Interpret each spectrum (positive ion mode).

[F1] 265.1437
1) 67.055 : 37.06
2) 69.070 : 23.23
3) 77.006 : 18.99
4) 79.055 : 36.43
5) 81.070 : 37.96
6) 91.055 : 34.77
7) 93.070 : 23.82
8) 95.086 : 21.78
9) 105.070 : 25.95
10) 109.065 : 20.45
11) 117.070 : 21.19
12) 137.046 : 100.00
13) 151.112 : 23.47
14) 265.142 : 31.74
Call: Likely formula C15H20O4 ([M+H]+, ion C15H21O4+). Confidence 0.84. Elutes at 142 s.
Annotated peaks: 67.055 C5H7+ loss of C10H14O4 | 69.070 C5H9+ loss of C10H12O4 | 79.055 C6H7+ loss of C9H14O4 | 81.070 C6H9+ loss of C9H12O4 | 91.055 C7H7+ loss of C8H14O4 | 93.070 C7H9+ loss of C8H12O4 | 95.086 C7H11+ loss of C8H10O4 | 105.070 C8H9+ loss of C7H12O4 | 109.065 C7H9O+ loss of C8H12O3 | 117.070 C9H9+ loss of C6H12O4 | 151.112 C10H15O+ loss of C5H6O3 | 265.142 C15H21O4+ precursor

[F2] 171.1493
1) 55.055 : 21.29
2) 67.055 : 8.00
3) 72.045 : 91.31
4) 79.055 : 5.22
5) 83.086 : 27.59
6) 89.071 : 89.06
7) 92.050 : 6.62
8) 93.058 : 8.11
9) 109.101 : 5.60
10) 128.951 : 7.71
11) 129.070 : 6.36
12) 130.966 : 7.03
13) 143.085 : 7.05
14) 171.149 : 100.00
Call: Likely formula C9H18N2O ([M+H]+, ion C9H19N2O+). Confidence 0.86. Elutes at 144 s.
Annotated peaks: 55.055 C4H7+ loss of C5H12N2O | 67.055 C5H7+ loss of C4H12N2O | 72.045 C3H6NO+ loss of C6H13N | 79.055 C6H7+ loss of C3H12N2O | 83.086 C6H11+ loss of C3H8N2O | 89.071 C3H9N2O+ loss of C6H10 | 92.050 C6H6N+ loss of C3H13NO | 109.101 C8H13+ loss of CH6N2O | 171.149 C9H19N2O+ precursor
Structure candidates for C9H18N2O [M+H]+, most likely first: 3-Cyclohexyl-1,1-dimethylurea, CN(C)C(=O)NC1CCCCC1, p=0.46 | other, p=0.54

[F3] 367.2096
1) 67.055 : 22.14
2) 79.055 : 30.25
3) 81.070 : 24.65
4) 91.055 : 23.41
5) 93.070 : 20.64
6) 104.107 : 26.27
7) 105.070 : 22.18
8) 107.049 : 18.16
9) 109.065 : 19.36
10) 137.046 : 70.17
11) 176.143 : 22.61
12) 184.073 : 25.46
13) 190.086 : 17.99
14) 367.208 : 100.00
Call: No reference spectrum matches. No formula scored well. Fragments with one fitting formula: 107.049 C7H7O+, 105.070 C8H9+, 104.107 C5H14NO+, 93.070 C7H9+, 91.055 C7H7+, 81.070 C6H9+, 79.055 C6H7+, 67.055 C5H7+. Commonly read as 104.107 (choline), 91.055 (benzyl or tropylium), though other structures fit. Elutes at 144 s.

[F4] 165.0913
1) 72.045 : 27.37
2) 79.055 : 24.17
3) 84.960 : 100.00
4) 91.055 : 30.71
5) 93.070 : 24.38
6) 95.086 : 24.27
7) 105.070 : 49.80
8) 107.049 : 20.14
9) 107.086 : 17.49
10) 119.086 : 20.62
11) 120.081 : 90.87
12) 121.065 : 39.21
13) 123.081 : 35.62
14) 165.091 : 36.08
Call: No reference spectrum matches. No formula scored well. Neutral losses: C2H2O to 123.081, CH2O2 to 119.086, C2H4O2 to 105.070. Fragments with one fitting formula: 120.081 C8H10N+, 119.086 C9H11+, 107.086 C8H11+, 107.049 C7H7O+, 105.070 C8H9+, 95.086 C7H11+, 93.070 C7H9+, 91.055 C7H7+, 79.055 C6H7+. Commonly read as 120.081 (phenylalanine immonium), 91.055 (benzyl or tropylium), though other structures fit. Elutes at 142 s.

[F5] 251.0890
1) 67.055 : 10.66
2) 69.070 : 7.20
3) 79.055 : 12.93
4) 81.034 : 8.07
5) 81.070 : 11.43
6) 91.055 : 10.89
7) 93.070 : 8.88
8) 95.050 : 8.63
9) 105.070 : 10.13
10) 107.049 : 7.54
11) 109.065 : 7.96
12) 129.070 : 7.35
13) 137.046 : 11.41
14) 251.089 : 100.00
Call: Likely formula C11H16O5 ([M+Na]+, ion C11H16NaO5+). Another ion of the same compound would help confirm this. Confidence 0.85. Elutes at 143 s.
Annotated peaks: 67.055 C5H7+ loss of C6H9NaO5 | 69.070 C5H9+ loss of C6H7NaO5 | 79.055 C6H7+ loss of C5H9NaO5 | 81.034 C5H5O+ loss of C6H11NaO4 | 81.070 C6H9+ loss of C5H7NaO5 | 91.055 C7H7+ loss of C4H9NaO5 | 93.070 C7H9+ loss of C4H7NaO5 | 95.050 C6H7O+ loss of C5H9NaO4 | 105.070 C8H9+ loss of C3H7NaO5 | 107.049 C7H7O+ loss of C4H9NaO4 | 109.065 C7H9O+ loss of C4H7NaO4 | 129.070 C10H9+ loss of CH7NaO5 | 137.046 C4H9O5+ loss of C7H7Na | 251.089 C11H16NaO5+ precursor

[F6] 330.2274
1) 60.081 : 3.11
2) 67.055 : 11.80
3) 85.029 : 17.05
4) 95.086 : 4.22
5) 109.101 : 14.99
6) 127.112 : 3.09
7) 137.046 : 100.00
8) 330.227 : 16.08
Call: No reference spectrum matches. No formula scored well. Fragments with one fitting formula: 109.101 C8H13+, 85.029 C4H5O2+, 67.055 C5H7+. Commonly read as 85.029 (the acylcarnitine marker), though other structures fit. Elutes at 143 s.

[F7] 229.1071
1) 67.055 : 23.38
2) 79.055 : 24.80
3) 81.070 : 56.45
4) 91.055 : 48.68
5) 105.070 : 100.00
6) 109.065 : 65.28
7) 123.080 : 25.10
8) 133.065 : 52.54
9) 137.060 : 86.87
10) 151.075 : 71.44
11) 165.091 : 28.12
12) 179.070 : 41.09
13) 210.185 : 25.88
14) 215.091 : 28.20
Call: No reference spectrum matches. No formula scored well. Neutral losses: CH2O2 + H2O to 165.091, C6H10O5 to 67.055. Fragments with one fitting formula: 109.065 C7H9O+, 105.070 C8H9+, 91.055 C7H7+, 81.070 C6H9+, 79.055 C6H7+, 67.055 C5H7+. Commonly read as 91.055 (benzyl or tropylium), though other structures fit. Elutes at 143 s.

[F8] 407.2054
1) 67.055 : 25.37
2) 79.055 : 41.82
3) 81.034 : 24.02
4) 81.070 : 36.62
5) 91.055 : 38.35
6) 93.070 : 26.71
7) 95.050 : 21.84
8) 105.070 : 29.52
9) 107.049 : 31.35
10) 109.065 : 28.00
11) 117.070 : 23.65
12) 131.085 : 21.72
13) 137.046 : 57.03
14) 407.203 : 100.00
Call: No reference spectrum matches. No formula scored well. Fragments with one fitting formula: 131.085 C10H11+, 117.070 C9H9+, 109.065 C7H9O+, 107.049 C7H7O+, 105.070 C8H9+, 95.050 C6H7O+, 93.070 C7H9+, 91.055 C7H7+, 81.070 C6H9+, 81.034 C5H5O+, 79.055 C6H7+, 67.055 C5H7+. Commonly read as 91.055 (benzyl or tropylium), though other structures fit. Elutes at 146 s.

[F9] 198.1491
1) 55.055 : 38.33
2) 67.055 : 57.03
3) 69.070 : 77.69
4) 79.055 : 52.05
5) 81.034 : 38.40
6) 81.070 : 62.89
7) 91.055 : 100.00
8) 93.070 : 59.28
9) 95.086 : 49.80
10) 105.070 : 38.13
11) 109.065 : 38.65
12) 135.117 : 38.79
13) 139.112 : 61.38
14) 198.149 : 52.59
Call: Ion formula probably C11H20NO2+. Confidence 0.88. Elutes at 144 s.
Annotated peaks: 55.055 C4H7+ loss of C7H13NO2 | 67.055 C5H7+ loss of C6H13NO2 | 69.070 C5H9+ loss of C6H11NO2 | 79.055 C6H7+ loss of C5H13NO2 | 81.034 C5H5O+ loss of C6H15NO | 81.070 C6H9+ loss of C5H11NO2 | 91.055 C7H7+ loss of C4H13NO2 | 93.070 C7H9+ loss of C4H11NO2 | 95.086 C7H11+ loss of C4H9NO2 | 105.070 C8H9+ loss of C3H11NO2 | 109.065 C7H9O+ loss of C4H11NO | 135.117 C10H15+ loss of CH5NO2 | 139.112 C9H15O+ loss of C2H5NO | 198.149 C11H20NO2+ precursor

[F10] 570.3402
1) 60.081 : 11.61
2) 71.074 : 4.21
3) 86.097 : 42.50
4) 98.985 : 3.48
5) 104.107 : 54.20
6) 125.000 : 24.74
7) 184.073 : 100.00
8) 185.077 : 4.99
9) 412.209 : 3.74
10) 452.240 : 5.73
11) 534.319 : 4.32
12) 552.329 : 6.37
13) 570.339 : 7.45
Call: Tentatively the lipid LPC 18:1;O3 (C26H52NO10P, [M+H]+). A better scan would help confirm this. Confidence 0.87. Elutes at 142 s.
Annotated peaks: 60.081 C3H10N+ | 86.097 C5H12N+ | 104.107 C5H14NO+ | 125.000 C2H6O4P+ | 184.073 C5H15NO4P+ | 452.240 C20H39NO8P+ loss of C6H14O2 | 534.319 C26H49NO8P+ loss of 2 H2O | 552.329 C26H51NO9P+ loss of H2O | 570.339 C26H53NO10P+ precursor

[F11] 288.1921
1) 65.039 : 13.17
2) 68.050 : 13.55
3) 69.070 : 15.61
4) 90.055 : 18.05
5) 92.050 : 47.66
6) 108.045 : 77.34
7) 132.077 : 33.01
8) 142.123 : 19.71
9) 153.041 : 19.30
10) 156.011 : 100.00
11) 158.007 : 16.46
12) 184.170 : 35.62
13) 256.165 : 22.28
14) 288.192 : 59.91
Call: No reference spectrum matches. No formula scored well. Fragments with one fitting formula: 108.045 C6H6NO+, 92.050 C6H6N+, 90.055 C3H8NO2+, 69.070 C5H9+, 68.050 C4H6N+, 65.039 C5H5+. Elutes at 141 s.

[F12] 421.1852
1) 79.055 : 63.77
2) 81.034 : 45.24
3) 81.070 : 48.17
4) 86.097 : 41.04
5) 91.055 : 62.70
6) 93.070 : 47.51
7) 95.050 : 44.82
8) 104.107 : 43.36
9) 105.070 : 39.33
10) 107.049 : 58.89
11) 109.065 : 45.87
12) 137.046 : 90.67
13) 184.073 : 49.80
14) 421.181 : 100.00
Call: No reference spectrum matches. No formula scored well. Fragments with one fitting formula: 109.065 C7H9O+, 107.049 C7H7O+, 105.070 C8H9+, 104.107 C5H14NO+, 95.050 C6H7O+, 93.070 C7H9+, 91.055 C7H7+, 86.097 C5H12N+, 81.070 C6H9+, 81.034 C5H5O+, 79.055 C6H7+. Commonly read as 104.107 (choline), 91.055 (benzyl or tropylium), though other structures fit. Elutes at 141 s.

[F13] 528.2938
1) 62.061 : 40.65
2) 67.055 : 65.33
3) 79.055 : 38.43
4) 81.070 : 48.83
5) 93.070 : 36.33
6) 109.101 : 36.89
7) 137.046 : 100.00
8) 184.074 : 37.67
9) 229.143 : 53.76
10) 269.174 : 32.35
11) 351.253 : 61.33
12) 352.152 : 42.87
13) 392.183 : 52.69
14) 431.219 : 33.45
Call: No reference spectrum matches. Candidate ion formulas, none certain: C28H43NNaO7+ (score 0.09, explains 100%). Fragments with one fitting formula: 109.101 C8H13+, 93.070 C7H9+, 81.070 C6H9+, 79.055 C6H7+, 67.055 C5H7+, 62.061 C2H8NO+. Elutes at 143 s.

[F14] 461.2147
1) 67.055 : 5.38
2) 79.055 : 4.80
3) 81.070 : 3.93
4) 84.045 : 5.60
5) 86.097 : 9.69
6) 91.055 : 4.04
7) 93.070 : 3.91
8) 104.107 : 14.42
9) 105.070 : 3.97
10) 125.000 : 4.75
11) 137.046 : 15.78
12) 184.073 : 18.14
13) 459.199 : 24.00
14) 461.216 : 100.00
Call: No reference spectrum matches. No formula scored well. Fragments with one fitting formula: 105.070 C8H9+, 104.107 C5H14NO+, 93.070 C7H9+, 91.055 C7H7+, 86.097 C5H12N+, 84.045 C4H6NO+, 81.070 C6H9+, 79.055 C6H7+, 67.055 C5H7+. Commonly read as 104.107 (choline), 91.055 (benzyl or tropylium), 84.045 (glutamate or glutamine fragment), though other structures fit. Elutes at 144 s.

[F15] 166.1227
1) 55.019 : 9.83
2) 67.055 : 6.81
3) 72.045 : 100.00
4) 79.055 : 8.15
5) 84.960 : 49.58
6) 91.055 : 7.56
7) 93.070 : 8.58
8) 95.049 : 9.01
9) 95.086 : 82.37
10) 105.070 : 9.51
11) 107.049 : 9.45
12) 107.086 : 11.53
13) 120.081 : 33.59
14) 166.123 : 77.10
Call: Ion formula probably C10H16NO+. Confidence 0.65. Elutes at 145 s.
Annotated peaks: 55.019 C3H3O+ loss of C7H13N | 67.055 C5H7+ loss of C5H9NO | 72.045 C3H6NO+ loss of C7H10 | 79.055 C6H7+ loss of C4H9NO | 91.055 C7H7+ loss of C3H9NO | 93.070 C7H9+ loss of C3H7NO | 95.049 C6H7O+ loss of C4H9N | 95.086 C7H11+ loss of C3H5NO | 105.070 C8H9+ loss of C2H7NO | 107.049 C7H7O+ loss of C3H9N | 107.086 C8H11+ loss of C2H5NO | 120.081 C8H10N+ loss of C2H6O | 166.123 C10H16NO+ precursor

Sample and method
Sample origin: Mus musculus
Mass spectrometer: Q Exactive
Study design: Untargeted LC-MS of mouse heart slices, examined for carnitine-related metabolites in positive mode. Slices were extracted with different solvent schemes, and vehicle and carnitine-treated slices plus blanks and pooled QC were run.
Latitude and longitude as deposited: 35.19 N, 97.44 W
Material: heart slices
Extract: methanol-water (1:1)
Method: C8 column, positive mode, Q Exactive
Title: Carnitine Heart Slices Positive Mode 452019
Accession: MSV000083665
